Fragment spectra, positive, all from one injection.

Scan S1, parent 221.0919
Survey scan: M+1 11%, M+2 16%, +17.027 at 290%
221.093 29 C11H13N2O3+ precursor
204.066 4
194.984 3
193.158 8
175.148 5
175.086 100 C10H11N2O+
165.091 6 C10H13O2+
163.039 3
158.060 31 C10H8NO+
157.076 9 C10H9N2+
153.091 4
137.096 7 C9H13O+
135.080 4 C9H11O+
132.044 9 C8H6NO+
130.065 13 C9H8N+
121.065 5 C8H9O+
119.049 4 C8H7O+
111.080 8 C7H11O+
109.101 3
91.058 4
90.055 5 C3H8NO2+
69.070 3
60.045 4
57.070 3
Call: Tentatively Oxindolylalanine, NC(CC1C(=O)Nc2ccccc21)C(=O)O (C11H12N2O3, [M+H]+). RT 165 s. Energy setting: 30.
Structure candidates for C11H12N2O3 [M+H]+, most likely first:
- Oxindolylalanine, NC(CC1C(=O)Nc2ccccc21)C(=O)O: 0.60
- O=C(O)C1CC2c3ccccc3NOC2N1: 0.04
- 2-(3-amino-2-oxo-3,4-dihydro-1H-quinolin-4-yl)acetic acid, NC1C(=O)Nc2ccccc2C1CC(=O)O: 0.04
- O=C(O)C1CC2(O)c3ccccc3NC2N1: 0.03
- not listed: 0.29

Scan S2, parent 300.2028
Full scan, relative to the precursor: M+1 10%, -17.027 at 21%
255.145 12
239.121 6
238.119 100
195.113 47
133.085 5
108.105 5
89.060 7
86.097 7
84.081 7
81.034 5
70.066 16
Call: Mass differences fit C2H7N to 255.145. Low-mass fragments fit 89.060 C4H9O2+, 86.097 C5H12N+, 84.081 C5H10N+, 81.034 C5H5O+, 70.066 C4H8N+. Possible markers: 70.066 (proline immonium). RT 169 s. Energy setting: 30.

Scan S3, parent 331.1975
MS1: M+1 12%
331.197 17 C14H27N4O5+ precursor
314.171 9 C14H24N3O5+
268.165 7 C13H22N3O3+
252.996 4
232.129 16 C9H18N3O4+
218.807 4
215.103 11 C9H15N2O4+
214.118 36 C9H16N3O3+
203.048 3
198.075 20 C9H12NO4+
197.092 6 C9H13N2O3+
186.124 7 C8H16N3O2+
176.989 8
174.992 6
169.097 6 C8H13N2O2+
152.071 9 C8H10NO2+
127.086 4 C6H11N2O+
118.086 4 C5H12NO2+
100.022 6
98.984 64
87.055 5 C3H7N2O+
86.097 3
84.081 6 C5H10N+
72.081 100 C4H10N+
57.071 3
55.055 7 C4H7+
Call: Likely formula C14H26N4O5 ([M+H]+, ion C14H27N4O5+). RT 170 s. Energy setting: 30.
Structure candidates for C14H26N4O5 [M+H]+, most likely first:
- Val-Asn-Val, CC(C)C(N)C(=O)NC(CC(N)=O)C(=O)NC(C(=O)O)C(C)C: 0.32
- not listed: 0.68

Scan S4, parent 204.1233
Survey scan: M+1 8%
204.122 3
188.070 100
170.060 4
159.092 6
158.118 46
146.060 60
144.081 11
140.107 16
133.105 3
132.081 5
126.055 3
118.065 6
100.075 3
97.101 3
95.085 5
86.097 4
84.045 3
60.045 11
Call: Tentative composition C9H18NO4+. Much of the strong signal is not assigned to this ion. RT 172 s. Energy setting: 30.

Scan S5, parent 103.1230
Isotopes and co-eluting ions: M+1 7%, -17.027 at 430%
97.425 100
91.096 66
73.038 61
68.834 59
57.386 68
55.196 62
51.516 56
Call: Tentative composition C5H15N2+. This ion alone may not settle the call. Much of the strong signal is not assigned to this ion. RT 193 s. Energy setting: 30.

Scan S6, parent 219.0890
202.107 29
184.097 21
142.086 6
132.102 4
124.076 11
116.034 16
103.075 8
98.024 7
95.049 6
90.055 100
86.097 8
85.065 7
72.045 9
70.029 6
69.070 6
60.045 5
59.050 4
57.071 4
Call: Candidate ion formulas, none certain: C8H16N2O3P+ (score 0.38, explains 84%). Low-mass fragments fit 142.086 C7H12NO2+, 124.076 C7H10NO+, 103.075 C5H11O2+, 98.024 C4H4NO2+, 95.049 C6H7O+, 90.055 C3H8NO2+, 86.097 C5H12N+, 85.065 C5H9O+, 72.045 C3H6NO+, 70.029 C3H4NO+, 69.070 C5H9+, 60.045 C2H6NO+. The spectrum may be mixed. RT 198 s. Energy setting: 30.

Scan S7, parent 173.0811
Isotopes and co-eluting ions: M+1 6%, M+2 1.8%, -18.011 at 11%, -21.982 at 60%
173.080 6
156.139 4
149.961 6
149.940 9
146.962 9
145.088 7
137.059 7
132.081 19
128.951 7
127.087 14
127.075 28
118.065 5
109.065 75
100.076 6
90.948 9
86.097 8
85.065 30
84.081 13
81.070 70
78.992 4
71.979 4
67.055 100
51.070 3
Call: Mass differences fit CH2O2 to 127.075, CH2O2 + H2O to 109.065. Low-mass fragments fit 127.087 C6H11N2O+, 127.075 C7H11O2+, 118.065 C8H8N+, 109.065 C7H9O+, 100.076 C5H10NO+, 85.065 C5H9O+, 81.070 C6H9+, 67.055 C5H7+. RT 216 s. Energy setting: 30.

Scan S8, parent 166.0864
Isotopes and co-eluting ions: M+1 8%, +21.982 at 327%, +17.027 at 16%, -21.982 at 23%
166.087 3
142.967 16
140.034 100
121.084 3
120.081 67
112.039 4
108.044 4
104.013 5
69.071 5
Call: Ion formula C9H12NO2+; adduct and structure open. Much of the strong signal is not assigned to this ion. RT 216 s. Energy setting: 30.

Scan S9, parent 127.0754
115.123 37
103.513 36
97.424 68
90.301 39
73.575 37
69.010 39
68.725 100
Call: Tentative composition C7H11O2+. May be an in-source fragment. Much of the strong signal is not assigned to this ion. The spectrum may be mixed. RT 219 s. Energy setting: 30.

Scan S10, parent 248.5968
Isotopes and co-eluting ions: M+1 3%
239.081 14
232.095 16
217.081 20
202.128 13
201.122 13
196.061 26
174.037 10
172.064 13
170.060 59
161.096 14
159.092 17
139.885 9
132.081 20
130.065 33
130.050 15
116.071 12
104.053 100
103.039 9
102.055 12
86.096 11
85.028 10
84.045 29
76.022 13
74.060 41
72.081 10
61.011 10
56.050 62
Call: No confident match or formula. RT 223 s. Energy setting: 30.

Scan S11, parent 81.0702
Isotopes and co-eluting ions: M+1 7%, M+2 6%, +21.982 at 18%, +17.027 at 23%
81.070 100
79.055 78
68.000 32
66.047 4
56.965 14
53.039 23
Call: Ion formula C6H9+; adduct and structure open. May be an in-source fragment. RT 224 s. Energy setting: 30.

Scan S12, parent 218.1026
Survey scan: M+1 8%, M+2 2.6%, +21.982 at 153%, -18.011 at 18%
175.123 47
173.129 13
172.133 21
158.096 18
154.123 16
148.060 62 C5H10NO4+
141.001 6
132.102 27 C6H14NO2+
130.050 100 C5H8NO3+
102.055 26 C4H8NO2+
94.065 10 C6H8N+
88.920 5
87.044 74 C4H7O2+
86.097 24 C5H12N+
85.953 6
85.029 6 C4H5O2+
84.081 12 C5H10N+
84.045 52 C4H6NO+
71.050 15 C4H7O+
60.045 37 C2H6NO+
55.916 6
Call: Tentative composition C9H16NO5+. This spectrum alone may not be enough to confirm it. RT 242 s. Energy setting: 30.
Structure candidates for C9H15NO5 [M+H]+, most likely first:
- 2-(butanoylamino)pentanedioic acid, CCCC(=O)NC(CCC(=O)O)C(=O)O: 0.10
- 2-(2-methylpropanoylamino)pentanedioic acid, CC(C)C(=O)NC(CCC(=O)O)C(=O)O (in silico): 0.03
- not listed: 0.87

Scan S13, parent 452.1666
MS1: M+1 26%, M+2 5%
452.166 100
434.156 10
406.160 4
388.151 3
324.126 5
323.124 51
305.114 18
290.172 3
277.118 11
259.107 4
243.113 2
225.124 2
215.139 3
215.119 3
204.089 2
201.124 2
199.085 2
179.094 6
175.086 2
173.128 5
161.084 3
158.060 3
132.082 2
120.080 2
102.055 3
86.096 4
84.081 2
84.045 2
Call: Candidate ion formulas, none certain: C20H26N3O9+ (score 0.90, explains 95%). The first would be C20H25N3O9 as [M+H]+. If C20H26N3O9+: main product ions: 434.156 C20H24N3O8+, 406.160 C19H24N3O7+, 388.151 C19H22N3O6+, 323.124 C15H19N2O6+, 305.114 C15H17N2O5+, 277.118 C14H17N2O4+, 259.107 C14H15N2O3+, 243.113 C14H15N2O2+, 215.139 C10H19N2O3+, 215.119 C13H15N2O+, 173.128 C8H17N2O2+, 158.060 C10H8NO+, 102.055 C4H8NO2+, 86.096 C5H12N+. Mass differences fit H2O to 434.156, C5H7NO3 to 323.124. RT 245 s. Energy setting: 30.

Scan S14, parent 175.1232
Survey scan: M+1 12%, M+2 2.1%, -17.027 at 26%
175.122 100 C11H15N2+ precursor
158.096 14 C11H12N+
157.014 2
148.112 35 C10H14N+
143.073 2
139.016 1
130.032 3
120.081 3 C8H10N+
104.083 1
94.065 6 C6H8N+
88.021 6
87.044 7
84.081 2 C5H10N+
64.896 1
56.018 1
Call: Likely formula C11H14N2 ([M+H]+, ion C11H15N2+). RT 246 s. Energy setting: 30.

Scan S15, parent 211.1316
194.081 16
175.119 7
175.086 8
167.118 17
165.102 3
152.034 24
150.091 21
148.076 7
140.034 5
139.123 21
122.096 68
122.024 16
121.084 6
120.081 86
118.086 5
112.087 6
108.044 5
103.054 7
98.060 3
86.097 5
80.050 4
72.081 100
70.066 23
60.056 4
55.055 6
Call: Low-mass fragments fit 167.118 C9H15N2O+, 150.091 C9H12NO+, 139.123 C8H15N2+, 112.087 C5H10N3+, 72.081 C4H10N+, 55.055 C4H7+. The spectrum may be mixed. RT 248 s. Energy setting: 30.

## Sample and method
Instrument: Thermo Scientific Q Exactive Plus
